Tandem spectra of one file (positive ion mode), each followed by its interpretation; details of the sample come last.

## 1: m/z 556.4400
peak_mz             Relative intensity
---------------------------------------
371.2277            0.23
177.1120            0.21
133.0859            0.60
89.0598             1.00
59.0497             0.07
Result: [M+NH4]+ of C28H58O9; probably Octaethylene glycol monododecyl ether, CCCCCCCCCCCCOCCOCCOCCOCCOCCOCCOCCOCCO or a near isomer. Likely class: Organooxygen compounds. Confidence 0.75. RT 421 s.
Possible structures for C28H58O9 [M+NH4]+ (probability): Octaethylene glycol monododecyl ether, CCCCCCCCCCCCOCCOCCOCCOCCOCCOCCOCCOCCO, p=75%; not listed, p=25%
Peak assignments: 371.2277 C16H35O9+; 177.1120 C8H17O4+; 133.0859 C6H13O3+; 89.0598 C4H9O2+; 59.0497 C3H7O+

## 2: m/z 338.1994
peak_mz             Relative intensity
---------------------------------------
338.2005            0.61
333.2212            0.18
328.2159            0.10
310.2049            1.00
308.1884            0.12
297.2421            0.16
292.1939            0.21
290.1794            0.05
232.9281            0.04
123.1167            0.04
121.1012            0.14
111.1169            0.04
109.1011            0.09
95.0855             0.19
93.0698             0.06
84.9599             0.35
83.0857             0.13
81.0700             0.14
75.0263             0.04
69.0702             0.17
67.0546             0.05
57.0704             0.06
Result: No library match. No formula scored well. Precursor loses CO to 310.2049, CH2O to 308.1884, CH2O2 to 292.1939. Low-mass fragments fit 121.1012 C9H13+, 109.1011 C8H13+, 95.0855 C7H11+, 93.0698 C7H9+, 83.0857 C6H11+, 81.0700 C6H9+, 69.0702 C5H9+, 57.0704 C4H9+. RT 423 s.

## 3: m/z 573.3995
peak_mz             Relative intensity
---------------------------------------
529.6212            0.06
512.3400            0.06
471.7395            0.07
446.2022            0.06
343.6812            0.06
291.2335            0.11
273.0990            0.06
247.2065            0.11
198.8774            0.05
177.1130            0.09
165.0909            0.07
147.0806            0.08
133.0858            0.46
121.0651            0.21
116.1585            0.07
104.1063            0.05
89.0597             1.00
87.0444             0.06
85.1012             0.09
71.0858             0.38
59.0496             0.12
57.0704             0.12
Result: Tentatively CCCCCCCCCc1ccc(OCCOCCOCCOCCOCCOCCOCCOCCO)cc1 or a related isomer (C31H56O9, [M+H]+). Likely class: Phenol ethers. Confidence 0.53. RT 417 s.
Possible structures for C31H56O9 [M+H]+ (probability): CCCCCCCCCc1ccc(OCCOCCOCCOCCOCCOCCOCCOCCO)cc1, p=36%; CCCCCCC(C)(C)c1ccc(OCCOCCOCCOCCOCCOCCOCCOCCO)cc1, p=4%; CCCCC(CCCC)c1ccc(OCCOCCOCCOCCOCCOCCOCCOCCO)cc1, p=3%; not listed, p=57%
Peak assignments: 247.2065 C17H27O+; 165.0909 C10H13O2+; 147.0806 C10H11O+; 121.0651 C8H9O+; 87.0444 C4H7O2+; 85.1012 C6H13+; 71.0858 C5H11+; 59.0496 C3H7O+; 57.0704 C4H9+

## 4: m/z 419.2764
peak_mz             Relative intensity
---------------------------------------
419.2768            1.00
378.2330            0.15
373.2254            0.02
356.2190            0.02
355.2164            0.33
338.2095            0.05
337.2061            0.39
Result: Ion formula C23H40NaO5+; adduct and structure open. Another ion of the same compound would help confirm this. RT 419 s.

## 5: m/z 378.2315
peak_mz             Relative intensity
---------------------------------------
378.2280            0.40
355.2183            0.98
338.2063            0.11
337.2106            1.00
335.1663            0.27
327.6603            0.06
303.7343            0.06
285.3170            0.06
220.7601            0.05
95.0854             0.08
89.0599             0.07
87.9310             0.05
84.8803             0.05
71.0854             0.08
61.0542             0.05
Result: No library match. No formula scored well. Low-mass fragments fit 95.0854 C7H11+, 89.0599 C4H9O2+, 71.0854 C5H11+. RT 420 s.

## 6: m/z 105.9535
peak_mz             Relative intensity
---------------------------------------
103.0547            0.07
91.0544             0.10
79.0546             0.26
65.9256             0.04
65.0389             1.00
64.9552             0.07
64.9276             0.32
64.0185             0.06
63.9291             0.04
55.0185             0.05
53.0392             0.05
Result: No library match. No formula scored well. RT 422 s.

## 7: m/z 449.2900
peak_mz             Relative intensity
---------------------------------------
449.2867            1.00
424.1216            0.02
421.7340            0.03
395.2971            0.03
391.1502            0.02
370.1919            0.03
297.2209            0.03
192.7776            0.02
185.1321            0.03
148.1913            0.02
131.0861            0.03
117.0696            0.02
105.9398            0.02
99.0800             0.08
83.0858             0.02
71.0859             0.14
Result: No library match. Ranked ion formulas (unconfirmed): C26H41O6+ 0.57. The first would be C26H40O6 as [M+H]+. If C26H41O6+: fragments: 297.2209 C21H29O+, 185.1321 C14H17+, 131.0861 C10H11+, 117.0696 C9H9+, 99.0800 C6H11O+, 83.0858 C6H11+, 71.0859 C5H11+. RT 425 s.

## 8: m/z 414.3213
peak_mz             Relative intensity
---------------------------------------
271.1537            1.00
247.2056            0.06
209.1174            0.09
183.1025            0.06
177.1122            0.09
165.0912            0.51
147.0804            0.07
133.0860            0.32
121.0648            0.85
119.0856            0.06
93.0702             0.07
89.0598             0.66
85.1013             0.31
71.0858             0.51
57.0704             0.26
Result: Tentatively nonoxynol 4, CCCCCCCCCc1ccc(OCCOCCOCCOCCO)cc1 or a related isomer (C23H40O5, [M+NH4]+). Confidence 0.51. RT 419 s.
Possible structures for C23H40O5 [M+NH4]+ (probability): CCCCCCC(C)(C)c1ccc(OCCOCCOCCOCCO)cc1, p=30%; nonoxynol 4, CCCCCCCCCc1ccc(OCCOCCOCCOCCO)cc1, p=19%; not listed, p=51%
Peak assignments: 271.1537 C14H23O5+; 209.1174 C12H17O3+; 183.1025 C10H15O3+; 165.0912 C10H13O2+; 147.0804 C10H11O+; 121.0648 C8H9O+; 119.0856 C9H11+; 93.0702 C7H9+; 85.1013 C6H13+; 71.0858 C5H11+; 57.0704 C4H9+

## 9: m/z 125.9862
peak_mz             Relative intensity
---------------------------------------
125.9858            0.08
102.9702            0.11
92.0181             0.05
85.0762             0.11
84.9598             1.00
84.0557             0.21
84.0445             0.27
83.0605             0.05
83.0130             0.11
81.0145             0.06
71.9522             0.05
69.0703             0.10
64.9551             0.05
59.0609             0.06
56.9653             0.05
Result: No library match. No formula scored well. RT 424 s.

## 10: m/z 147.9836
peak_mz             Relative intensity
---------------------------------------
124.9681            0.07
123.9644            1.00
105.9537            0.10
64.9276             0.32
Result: Likely inorganic or metal-containing ion. Confidence 0.80. RT 420 s.

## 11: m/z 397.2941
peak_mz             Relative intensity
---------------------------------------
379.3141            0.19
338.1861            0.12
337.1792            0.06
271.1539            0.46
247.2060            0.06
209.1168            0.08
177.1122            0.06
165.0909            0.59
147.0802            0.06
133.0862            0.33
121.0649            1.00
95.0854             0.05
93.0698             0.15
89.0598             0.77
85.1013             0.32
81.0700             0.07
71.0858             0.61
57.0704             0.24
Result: Tentatively nonoxynol 4, CCCCCCCCCc1ccc(OCCOCCOCCOCCO)cc1 or a related isomer (C23H40O5, [M+H]+). Confidence 0.51. RT 419 s.
Possible structures for C23H40O5 [M+H]+ (probability): CCCCCCC(C)(C)c1ccc(OCCOCCOCCOCCO)cc1, p=17%; nonoxynol 4, CCCCCCCCCc1ccc(OCCOCCOCCOCCO)cc1, p=15%; not listed, p=68%
Peak assignments: 271.1539 C14H23O5+; 247.2060 C17H27O+; 209.1168 C12H17O3+; 165.0909 C10H13O2+; 147.0802 C10H11O+; 121.0649 C8H9O+; 95.0854 C7H11+; 93.0698 C7H9+; 85.1013 C6H13+; 81.0700 C6H9+; 71.0858 C5H11+; 57.0704 C4H9+

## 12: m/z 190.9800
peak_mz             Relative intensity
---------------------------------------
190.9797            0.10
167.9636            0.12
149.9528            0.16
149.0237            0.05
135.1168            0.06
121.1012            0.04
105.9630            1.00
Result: Likely inorganic or metal-containing ion. Confidence 0.80. RT 417 s.

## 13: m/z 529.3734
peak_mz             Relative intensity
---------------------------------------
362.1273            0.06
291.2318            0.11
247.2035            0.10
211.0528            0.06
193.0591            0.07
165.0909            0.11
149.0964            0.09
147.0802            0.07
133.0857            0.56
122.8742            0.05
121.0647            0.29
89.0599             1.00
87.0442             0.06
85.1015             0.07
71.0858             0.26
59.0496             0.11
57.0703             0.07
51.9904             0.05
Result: Tentatively CCCCCCCCCc1ccc(OCCOCCOCCOCCOCCOCCOCCO)cc1 or a related isomer (C29H52O8, [M+H]+). Likely class: Phenol ethers. Confidence 0.52. RT 418 s.
Possible structures for C29H52O8 [M+H]+ (probability): CCCCCCCCCc1ccc(OCCOCCOCCOCCOCCOCCOCCO)cc1, p=43%; CCCCCCC(C)(C)c1ccc(OCCOCCOCCOCCOCCOCCOCCO)cc1, p=5%; CCCCCCCCCc1ccccc1OCCOCCOCCOCCOCCOCCOCCO, p=3%; not listed, p=49%
Peak assignments: 291.2318 C19H31O2+; 165.0909 C10H13O2+; 149.0964 C10H13O+; 147.0802 C10H11O+; 121.0647 C8H9O+; 87.0442 C4H7O2+; 85.1015 C6H13+; 71.0858 C5H11+; 59.0496 C3H7O+; 57.0703 C4H9+

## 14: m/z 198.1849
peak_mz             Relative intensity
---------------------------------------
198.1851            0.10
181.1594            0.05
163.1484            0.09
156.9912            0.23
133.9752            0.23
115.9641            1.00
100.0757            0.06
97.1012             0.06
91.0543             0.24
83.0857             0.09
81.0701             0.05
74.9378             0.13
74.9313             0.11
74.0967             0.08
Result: Ion formula C12H24NO+; adduct and structure open. Much of the strong signal is not assigned to this ion. RT 424 s.

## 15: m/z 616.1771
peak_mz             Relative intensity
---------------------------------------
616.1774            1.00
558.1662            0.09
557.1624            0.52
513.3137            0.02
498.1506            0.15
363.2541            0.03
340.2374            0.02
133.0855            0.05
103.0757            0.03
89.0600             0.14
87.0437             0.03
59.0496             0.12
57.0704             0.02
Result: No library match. No formula scored well. Low-mass fragments fit 89.0600 C4H9O2+, 59.0496 C3H7O+. RT 423 s.

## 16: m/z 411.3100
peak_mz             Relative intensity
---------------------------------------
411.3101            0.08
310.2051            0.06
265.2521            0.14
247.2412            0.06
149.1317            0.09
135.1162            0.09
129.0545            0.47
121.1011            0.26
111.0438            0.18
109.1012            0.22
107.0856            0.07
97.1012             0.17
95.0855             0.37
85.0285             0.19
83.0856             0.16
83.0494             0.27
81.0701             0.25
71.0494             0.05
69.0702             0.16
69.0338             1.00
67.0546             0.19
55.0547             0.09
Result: Tentatively Sorbitan monooleate, CCCCCCCCC=CCCCCCCCC(=O)OCC(O)C1OCC(O)C1O or a related isomer (C24H44O6, [M+H-H2O]+). Confidence 0.52. RT 422 s.
Possible structures (probability): Sorbitan monooleate, CCCCCCCCC=CCCCCCCCC(=O)OCC(O)C1OCC(O)C1O as [M+H-H2O]+, p=42%; CCCCCCCCC=CCCCCCCCC(=O)OC1COC2C(O)COC12 as [M+H]+, p=22%; CCCCCCCCC=CCCCCCCCC(=O)OC(CO)C1OCC(O)C1O as [M+H-H2O]+, p=5%; not listed, p=31%
Peak assignments: 411.3101 C24H43O5+ (precursor); 265.2521 C18H33O+; 247.2412 C18H31+; 149.1317 C11H17+; 135.1162 C10H15+; 129.0545 C6H9O3+; 121.1011 C9H13+; 111.0438 C6H7O2+; 109.1012 C8H13+; 107.0856 C8H11+; 97.1012 C7H13+; 95.0855 C7H11+; 85.0285 C4H5O2+; 83.0856 C6H11+; 83.0494 C5H7O+; 81.0701 C6H9+; 71.0494 C4H7O+; 69.0702 C5H9+; 69.0338 C4H5O+; 67.0546 C5H7+; 55.0547 C4H7+

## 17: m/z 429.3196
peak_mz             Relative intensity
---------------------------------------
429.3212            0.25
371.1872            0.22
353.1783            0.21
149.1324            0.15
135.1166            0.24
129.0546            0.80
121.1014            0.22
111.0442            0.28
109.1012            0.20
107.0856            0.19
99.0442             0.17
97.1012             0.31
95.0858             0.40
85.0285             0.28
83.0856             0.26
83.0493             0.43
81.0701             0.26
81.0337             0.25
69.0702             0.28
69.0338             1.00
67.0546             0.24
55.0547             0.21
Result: Tentatively Sorbitan monooleate, CCCCCCCCC=CCCCCCCCC(=O)OCC(O)C1OCC(O)C1O or a related isomer (C24H44O6, [M+H]+). Likely class: Fatty Acyls. Confidence 0.52. RT 425 s.
Possible structures for C24H44O6 [M+H]+ (probability): Sorbitan monooleate, CCCCCCCCC=CCCCCCCCC(=O)OCC(O)C1OCC(O)C1O, p=49%; CCCCCCCCC=CCCCCCCCC(=O)OC(CO)C1OCC(O)C1O, p=5%; not listed, p=46%
Peak assignments: 429.3212 C24H45O6+ (precursor); 149.1324 C11H17+; 135.1166 C10H15+; 129.0546 C6H9O3+; 121.1014 C9H13+; 111.0442 C6H7O2+; 109.1012 C8H13+; 107.0856 C8H11+; 99.0442 C5H7O2+; 97.1012 C7H13+; 95.0858 C7H11+; 85.0285 C4H5O2+; 83.0856 C6H11+; 83.0493 C5H7O+; 81.0701 C6H9+; 81.0337 C5H5O+; 69.0702 C5H9+; 69.0338 C4H5O+; 67.0546 C5H7+; 55.0547 C4H7+

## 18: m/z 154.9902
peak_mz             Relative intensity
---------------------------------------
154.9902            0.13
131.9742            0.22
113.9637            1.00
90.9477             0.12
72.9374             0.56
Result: Likely inorganic or metal-containing ion. Confidence 0.80. RT 418 s.

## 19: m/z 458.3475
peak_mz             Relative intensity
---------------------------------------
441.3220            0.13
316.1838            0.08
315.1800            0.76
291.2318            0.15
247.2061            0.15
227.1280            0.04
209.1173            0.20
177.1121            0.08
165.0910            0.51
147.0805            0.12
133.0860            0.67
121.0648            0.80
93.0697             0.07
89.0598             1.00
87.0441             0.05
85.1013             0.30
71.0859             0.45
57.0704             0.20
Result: Tentatively CCCCCCCCCc1ccc(OCCOCCOCCOCCOCCO)cc1 or a related isomer (C25H44O6, [M+NH4]+). Likely class: Benzene and substituted derivatives. Confidence 0.51. RT 418 s.
Possible structures for C25H44O6 [M+NH4]+ (probability): CCCCCCC(C)(C)c1ccc(OCCOCCOCCOCCOCCO)cc1, p=28%; CCCCCCCCCc1ccc(OCCOCCOCCOCCOCCO)cc1, p=14%; not listed, p=58%
Peak assignments: 441.3220 C25H45O6+ (NH3 lost); 315.1800 C16H27O6+; 247.2061 C17H27O+; 227.1280 C12H19O4+; 209.1173 C12H17O3+; 165.0910 C10H13O2+; 147.0805 C10H11O+; 121.0648 C8H9O+; 93.0697 C7H9+; 87.0441 C4H7O2+; 85.1013 C6H13+; 71.0859 C5H11+; 57.0704 C4H9+

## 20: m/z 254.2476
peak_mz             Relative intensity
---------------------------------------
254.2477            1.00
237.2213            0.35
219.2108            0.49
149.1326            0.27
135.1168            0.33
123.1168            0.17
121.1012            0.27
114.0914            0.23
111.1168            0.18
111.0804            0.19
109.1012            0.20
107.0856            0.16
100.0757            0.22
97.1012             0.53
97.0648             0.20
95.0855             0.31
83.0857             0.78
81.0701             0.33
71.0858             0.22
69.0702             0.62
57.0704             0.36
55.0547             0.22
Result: Ion C16H32NO+, likely [M+H]+ of C16H31NO; structure open. Likely class: Fatty Acyls. Confidence 0.75. RT 423 s.
Peak assignments: 254.2477 C16H32NO+ (precursor); 237.2213 C16H29O+ (NH3 lost); 219.2108 C16H27+ (H2O + NH3 lost); 135.1168 C10H15+; 123.1168 C9H15+; 121.1012 C9H13+; 114.0914 C6H12NO+; 111.1168 C8H15+; 111.0804 C7H11O+; 109.1012 C8H13+; 107.0856 C8H11+; 100.0757 C5H10NO+; 97.1012 C7H13+; 97.0648 C6H9O+; 95.0855 C7H11+; 83.0857 C6H11+; 81.0701 C6H9+; 71.0858 C5H11+; 69.0702 C5H9+; 57.0704 C4H9+; 55.0547 C4H7+

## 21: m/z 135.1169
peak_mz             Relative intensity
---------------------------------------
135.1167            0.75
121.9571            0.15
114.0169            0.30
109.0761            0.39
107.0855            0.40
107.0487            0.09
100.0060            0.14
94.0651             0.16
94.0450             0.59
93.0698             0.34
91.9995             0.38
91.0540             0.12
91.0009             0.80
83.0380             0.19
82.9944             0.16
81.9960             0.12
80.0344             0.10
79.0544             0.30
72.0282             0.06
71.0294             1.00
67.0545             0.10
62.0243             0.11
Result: Ion formula C10H15+; adduct and structure open. Much of the strong signal is not assigned to this ion. RT 425 s.

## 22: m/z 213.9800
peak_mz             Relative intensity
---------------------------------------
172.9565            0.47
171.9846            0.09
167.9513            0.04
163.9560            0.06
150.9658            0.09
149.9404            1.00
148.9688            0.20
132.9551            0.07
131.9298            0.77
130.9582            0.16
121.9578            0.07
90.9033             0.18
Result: Likely inorganic or metal-containing ion. Confidence 0.80. RT 419 s.

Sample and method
Source: Mus musculus
MS platform: Q Exactive
Study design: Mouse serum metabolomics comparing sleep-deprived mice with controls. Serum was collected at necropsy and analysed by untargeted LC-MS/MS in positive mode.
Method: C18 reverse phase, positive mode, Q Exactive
Health: healthy
Strain: C57BL/6N
Treatment: control (no sleep deprivation)
Extract: methanol-water (4:1)
Material: serum
Study: ONR Primary - plasma
MassIVE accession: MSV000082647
